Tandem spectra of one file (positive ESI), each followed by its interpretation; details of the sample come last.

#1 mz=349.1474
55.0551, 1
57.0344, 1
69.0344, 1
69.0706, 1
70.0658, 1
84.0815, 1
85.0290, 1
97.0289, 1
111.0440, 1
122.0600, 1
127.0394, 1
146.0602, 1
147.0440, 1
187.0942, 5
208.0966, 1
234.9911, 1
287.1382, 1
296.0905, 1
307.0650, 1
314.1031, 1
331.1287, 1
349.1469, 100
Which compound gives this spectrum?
Losses from the precursor: C6H10O5 to 187.0942. Fragments with one fitting formula: 127.0394 C6H7O3+, 122.0600 C7H8NO+, 111.0440 C6H7O2+, 97.0289 C5H5O2+, 85.0290 C4H5O2+, 84.0815 C5H10N+, 70.0658 C4H8N+, 69.0706 C5H9+. Commonly read as 84.0815 (lysine or pipecolate immonium), though other structures fit. Energy setting: 27.5.

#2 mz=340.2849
55.0550, 8 "C4H7+"
57.0707, 5 "C4H9+"
67.0550, 12 "C5H7+"
69.0707, 13 "C5H9+"
79.0551, 7 "C6H7+"
81.0342, 13 "C5H5O+"
81.0705, 9 "C6H9+"
83.0864, 5 "C6H11+"
93.0704, 12 "C7H9+"
95.0495, 7 "C6H7O+"
95.0858, 8 "C7H11+"
107.0864, 6 "C8H11+"
109.1024, 6 "C8H13+"
119.0861, 6 "C9H11+"
133.1017, 5 "C10H13+"
147.1165, 5 "C11H15+"
149.0229, 9
149.1327, 6 "C11H17+"
151.1124, 11 "C10H15O+"
165.1284, 5 "C11H17O+"
277.2165, 100 "C18H29O2+"
295.2275, 11 "C18H31O3+"
Identity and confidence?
C20H38NO3+; most likely C20H34O3 as [M+NH4]+. No structure assigned. Energy setting: 27.5.
Possible structures for C20H34O3 [M+NH4]+ (probability): ethyl 9-(5-pentylfuran-2-yl)nonanoate, CCCCCc1ccc(CCCCCCCCC(=O)OCC)o1 (30%); 11-(5-pentylfuran-2-yl)undecanoic acid, CCCCCc1ccc(CCCCCCCCCCC(=O)O)o1 (4%); something else (66%)

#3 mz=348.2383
55.0551, 47 "C4H7+"
67.0551, 39 "C5H7+"
69.0704, 41 "C5H9+"
78.9979, 20
79.0549, 32 "C6H7+"
81.0705, 36 "C6H9+"
95.0496, 19 "C6H7O+"
95.0859, 37 "C7H11+"
97.0653, 37 "C6H9O+"
100.1127, 22 "C6H14N+"
105.0698, 23 "C8H9+"
107.0855, 25 "C8H11+"
114.1109, 18
119.0862, 21 "C9H11+"
133.1015, 22 "C10H13+"
141.9844, 19
145.0061, 20
260.7260, 18
285.1690, 35
289.7978, 20
300.0485, 27
318.0587, 100
Annotation?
Ion formula probably C17H34NO6+. Energy setting: 27.5.

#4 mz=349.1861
69.0343, 19 "C4H5O+"
69.0708, 19 "C5H9+"
71.0500, 27 "C4H7O+"
79.0549, 10 "C6H7+"
81.0342, 9 "C5H5O+"
81.0706, 75 "C6H9+"
85.0291, 57 "C4H5O2+"
93.0707, 9 "C7H9+"
97.0290, 15 "C5H5O2+"
97.0655, 10 "C6H9O+"
107.0860, 15 "C8H11+"
109.0288, 8 "C6H5O2+"
109.1016, 18 "C8H13+"
123.1171, 39 "C9H15+"
127.0391, 12 "C6H7O3+"
139.1119, 17 "C9H15O+"
146.0602, 17
151.1119, 36 "C10H15O+"
157.1224, 17 "C9H17O2+"
169.1225, 100 "C10H17O2+"
187.1330, 31 "C10H19O3+"
331.1288, 21
What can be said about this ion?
C16H29O8+; most likely C16H28O8 as [M+H]+. No structure assigned. Energy setting: 27.5.

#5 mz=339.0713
69.0344, 3
81.0343, 2
85.0291, 6 "C4H5O2+"
87.0081, 2
91.0549, 12 "C7H7+"
97.0291, 2
105.0188, 3
119.0496, 27 "C8H7O+"
127.0393, 5 "C6H7O3+"
147.0442, 100 "C9H7O2+"
207.1129, 5
229.1341, 2
247.1445, 3
257.1285, 3
275.1392, 4
293.1499, 2
303.1344, 5
321.1446, 16
339.0726, 4 "C15H15O9+ (precursor)"
Best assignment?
C15H15O9+; most likely C15H14O9 as [M+H]+. No structure assigned. Energy setting: 27.5.
Possible structures (probability): 2-O-acetyl-trans-coutaric acid, CC(=O)OC(C(=O)O)C(OC(=O)C=Cc1ccc(O)cc1)C(=O)O as [M+H]+ (8%); Coumaroyl + C6H9O8, O=C(C=Cc1ccc(O)cc1)OC(C(=O)O)C(O)C(O)C(O)C(=O)O as [M+H-H2O]+ (4%); something else (88%)

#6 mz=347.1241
154.9978, 8
199.0867, 5 "C12H11N2O+"
213.0679, 4
213.1024, 5 "C13H13N2O+"
227.0822, 9 "C13H11N2O2+"
229.0966, 4 "C13H13N2O2+"
241.0972, 6 "C14H13N2O2+"
255.0772, 9 "C14H11N2O3+"
255.1134, 5 "C15H15N2O2+"
269.0927, 9 "C15H13N2O3+"
273.0870, 5 "C14H13N2O4+"
283.1084, 20 "C16H15N2O3+"
289.0348, 22
293.0925, 6 "C17H13N2O3+"
301.1191, 4 "C16H17N2O4+"
303.1793, 6
311.1031, 37 "C17H15N2O4+"
314.0424, 18
317.0297, 74
329.1136, 53 "C17H17N2O5+"
332.0530, 15
347.1238, 100 "C17H19N2O6+ (precursor)"
Identity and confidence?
C17H19N2O6+; most likely C17H18N2O6 as [M+H]+. No structure assigned. Energy setting: 27.5.

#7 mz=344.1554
57.0344, 23 "C3H5O+"
69.0344, 75 "C4H5O+"
85.0291, 70 "C4H5O2+"
87.0447, 61 "C4H7O2+"
97.0289, 56 "C5H5O2+"
112.0762, 13
115.0393, 84 "C5H7O3+"
124.0397, 9
127.0392, 21 "C6H7O3+"
133.0497, 100 "C5H9O4+"
145.0497, 32 "C6H9O4+"
158.0664, 25
163.0603, 14 "C6H11O5+"
182.0812, 12 "C9H12NO3+"
188.0772, 11
215.0514, 11
225.1082, 9
233.0621, 32
251.1240, 29
263.1241, 17
269.1335, 14
281.1346, 66
Identity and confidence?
C12H26NO10+; most likely C12H22O10 as [M+NH4]+. No structure assigned. Energy setting: 27.5.
Possible structures for C12H22O10 [M+NH4]+ (probability): COC1OC(COC2OCC(O)(CO)C2O)C(O)C(O)C1O (21%); COC1C(O)OC(COC2OCC(O)C(O)C2O)C(O)C1O (13%); something else (66%)

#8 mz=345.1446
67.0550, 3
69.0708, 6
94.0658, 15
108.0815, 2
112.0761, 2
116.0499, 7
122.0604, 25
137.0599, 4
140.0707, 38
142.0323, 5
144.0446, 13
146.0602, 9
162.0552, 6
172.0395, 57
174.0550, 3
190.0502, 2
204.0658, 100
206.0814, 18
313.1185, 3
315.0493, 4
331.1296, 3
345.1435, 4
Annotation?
Ranked ion formulas (unconfirmed): C18H21N2O5+ 0.70. If right, neutral C18H20N2O5, [M+H]+. If C18H21N2O5+: peaks explained: 206.0814 C11H12NO3+, 204.0658 C11H10NO3+, 172.0395 C10H6NO2+, 162.0552 C9H8NO2+, 146.0602 C9H8NO+, 144.0446 C9H6NO+, 140.0707 C7H10NO2+, 122.0604 C7H8NO+, 116.0499 C8H6N+, 94.0658 C6H8N+, 69.0708 C5H9+. Energy setting: 27.5.
